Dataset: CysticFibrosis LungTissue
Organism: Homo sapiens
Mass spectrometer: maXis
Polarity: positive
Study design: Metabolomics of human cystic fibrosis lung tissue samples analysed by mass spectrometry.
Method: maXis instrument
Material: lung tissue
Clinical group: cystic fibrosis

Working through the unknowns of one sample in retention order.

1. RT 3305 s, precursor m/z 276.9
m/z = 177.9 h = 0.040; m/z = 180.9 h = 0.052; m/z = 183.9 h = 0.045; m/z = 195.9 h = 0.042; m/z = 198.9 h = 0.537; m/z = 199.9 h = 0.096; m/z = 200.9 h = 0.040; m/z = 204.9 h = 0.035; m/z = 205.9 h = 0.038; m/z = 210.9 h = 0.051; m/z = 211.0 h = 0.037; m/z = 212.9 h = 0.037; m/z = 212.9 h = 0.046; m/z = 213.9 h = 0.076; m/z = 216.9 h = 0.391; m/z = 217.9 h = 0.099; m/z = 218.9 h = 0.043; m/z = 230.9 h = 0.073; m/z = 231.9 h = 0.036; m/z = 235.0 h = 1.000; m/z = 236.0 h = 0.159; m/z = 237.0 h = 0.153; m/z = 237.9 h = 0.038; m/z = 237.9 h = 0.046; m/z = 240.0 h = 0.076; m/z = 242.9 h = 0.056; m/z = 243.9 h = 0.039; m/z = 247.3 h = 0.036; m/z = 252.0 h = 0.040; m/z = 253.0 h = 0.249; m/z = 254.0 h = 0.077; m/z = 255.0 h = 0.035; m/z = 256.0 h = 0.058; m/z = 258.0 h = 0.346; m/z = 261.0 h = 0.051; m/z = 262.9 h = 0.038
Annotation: Likely inorganic or metal-containing ion.

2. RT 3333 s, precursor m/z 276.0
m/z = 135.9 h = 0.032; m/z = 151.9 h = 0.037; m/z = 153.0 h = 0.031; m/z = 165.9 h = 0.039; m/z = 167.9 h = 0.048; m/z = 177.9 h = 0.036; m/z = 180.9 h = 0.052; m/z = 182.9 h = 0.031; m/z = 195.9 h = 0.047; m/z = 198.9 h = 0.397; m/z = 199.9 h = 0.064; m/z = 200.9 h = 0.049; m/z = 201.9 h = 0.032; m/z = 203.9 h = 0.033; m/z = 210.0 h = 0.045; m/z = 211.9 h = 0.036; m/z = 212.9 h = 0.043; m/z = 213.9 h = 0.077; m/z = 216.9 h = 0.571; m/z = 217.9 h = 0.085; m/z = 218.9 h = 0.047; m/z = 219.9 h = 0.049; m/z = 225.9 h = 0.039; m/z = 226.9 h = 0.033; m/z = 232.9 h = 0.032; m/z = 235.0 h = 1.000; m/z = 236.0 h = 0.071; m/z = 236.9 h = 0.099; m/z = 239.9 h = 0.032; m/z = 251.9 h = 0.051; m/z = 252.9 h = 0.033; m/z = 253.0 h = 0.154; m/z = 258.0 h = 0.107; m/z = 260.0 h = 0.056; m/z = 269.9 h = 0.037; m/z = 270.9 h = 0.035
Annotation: Likely inorganic or metal-containing ion.

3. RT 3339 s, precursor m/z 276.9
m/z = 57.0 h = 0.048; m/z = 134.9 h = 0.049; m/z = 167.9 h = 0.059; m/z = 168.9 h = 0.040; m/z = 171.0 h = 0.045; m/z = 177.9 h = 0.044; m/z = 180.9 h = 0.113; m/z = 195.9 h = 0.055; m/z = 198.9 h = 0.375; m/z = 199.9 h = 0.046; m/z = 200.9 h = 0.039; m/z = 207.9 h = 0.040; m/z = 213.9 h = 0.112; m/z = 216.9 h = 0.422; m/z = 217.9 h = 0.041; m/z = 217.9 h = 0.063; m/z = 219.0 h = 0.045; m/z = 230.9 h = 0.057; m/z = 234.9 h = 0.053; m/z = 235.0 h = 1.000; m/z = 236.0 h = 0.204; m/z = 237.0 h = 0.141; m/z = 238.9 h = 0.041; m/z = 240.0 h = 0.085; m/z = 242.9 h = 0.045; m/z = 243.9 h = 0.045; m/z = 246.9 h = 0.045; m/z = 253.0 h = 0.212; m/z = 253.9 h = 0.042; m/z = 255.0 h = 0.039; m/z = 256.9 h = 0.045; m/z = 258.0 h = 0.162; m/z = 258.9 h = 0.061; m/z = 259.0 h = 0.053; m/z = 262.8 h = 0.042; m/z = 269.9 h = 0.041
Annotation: Likely inorganic or metal-containing ion.

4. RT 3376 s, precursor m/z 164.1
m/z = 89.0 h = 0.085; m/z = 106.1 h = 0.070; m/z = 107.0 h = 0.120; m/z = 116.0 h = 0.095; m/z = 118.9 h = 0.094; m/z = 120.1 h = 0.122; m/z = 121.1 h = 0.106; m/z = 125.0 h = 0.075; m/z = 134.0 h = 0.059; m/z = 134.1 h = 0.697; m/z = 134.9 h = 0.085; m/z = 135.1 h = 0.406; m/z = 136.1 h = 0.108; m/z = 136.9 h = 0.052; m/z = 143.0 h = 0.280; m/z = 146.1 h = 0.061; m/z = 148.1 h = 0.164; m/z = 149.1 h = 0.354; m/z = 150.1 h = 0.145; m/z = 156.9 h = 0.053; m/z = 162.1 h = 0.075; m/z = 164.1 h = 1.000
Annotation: Ion formula probably C11H18N+. This scan alone may not settle the call.

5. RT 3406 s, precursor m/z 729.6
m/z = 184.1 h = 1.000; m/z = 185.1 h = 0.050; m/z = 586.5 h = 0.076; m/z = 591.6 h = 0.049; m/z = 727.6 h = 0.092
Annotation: Likely formula C41H81N2O6P ([M+H]+, ion C41H82N2O6P+). Class: Sphingolipids.

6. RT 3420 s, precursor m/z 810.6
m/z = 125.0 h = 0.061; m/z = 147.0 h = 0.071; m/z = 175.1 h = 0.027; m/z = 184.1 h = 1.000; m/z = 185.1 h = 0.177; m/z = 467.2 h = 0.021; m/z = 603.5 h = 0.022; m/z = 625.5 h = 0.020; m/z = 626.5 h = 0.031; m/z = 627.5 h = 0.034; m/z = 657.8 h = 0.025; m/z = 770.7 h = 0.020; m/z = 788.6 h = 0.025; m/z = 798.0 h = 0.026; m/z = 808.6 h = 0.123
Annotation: Likely formula C46H84NO8P ([M+H]+, ion C46H85NO8P+). Class: Glycerophospholipids. This scan alone may not settle the call.

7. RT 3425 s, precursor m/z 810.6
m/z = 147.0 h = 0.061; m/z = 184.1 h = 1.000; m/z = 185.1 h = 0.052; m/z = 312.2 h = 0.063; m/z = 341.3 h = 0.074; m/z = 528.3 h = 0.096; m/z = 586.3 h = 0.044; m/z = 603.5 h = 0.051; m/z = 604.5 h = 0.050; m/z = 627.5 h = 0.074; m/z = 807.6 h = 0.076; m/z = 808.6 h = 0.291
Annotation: Likely formula C46H84NO8P ([M+H]+, ion C46H85NO8P+). Class: Glycerophospholipids.

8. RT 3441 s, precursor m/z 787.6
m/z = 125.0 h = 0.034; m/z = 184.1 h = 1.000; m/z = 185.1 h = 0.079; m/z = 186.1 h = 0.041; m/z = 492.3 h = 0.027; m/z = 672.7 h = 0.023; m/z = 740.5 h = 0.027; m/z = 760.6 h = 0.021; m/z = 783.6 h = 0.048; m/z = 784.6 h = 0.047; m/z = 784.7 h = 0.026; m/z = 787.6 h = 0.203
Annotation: Ion formula probably C44H85NO8P+. The selected precursor is its M+1 isotope peak.

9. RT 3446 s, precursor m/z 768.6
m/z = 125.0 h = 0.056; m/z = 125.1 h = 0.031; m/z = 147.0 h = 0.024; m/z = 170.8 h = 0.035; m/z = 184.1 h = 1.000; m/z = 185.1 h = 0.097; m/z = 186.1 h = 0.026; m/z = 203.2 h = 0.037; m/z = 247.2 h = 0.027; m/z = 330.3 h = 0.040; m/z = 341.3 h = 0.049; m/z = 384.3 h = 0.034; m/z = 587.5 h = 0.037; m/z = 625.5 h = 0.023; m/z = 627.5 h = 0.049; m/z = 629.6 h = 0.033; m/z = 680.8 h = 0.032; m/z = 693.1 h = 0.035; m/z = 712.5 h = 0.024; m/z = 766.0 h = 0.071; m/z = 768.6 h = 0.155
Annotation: Peaks explained: 341.3 C21H41O3+, 330.3 C22H36NO+. Ion formula probably C44H83NO7P+.
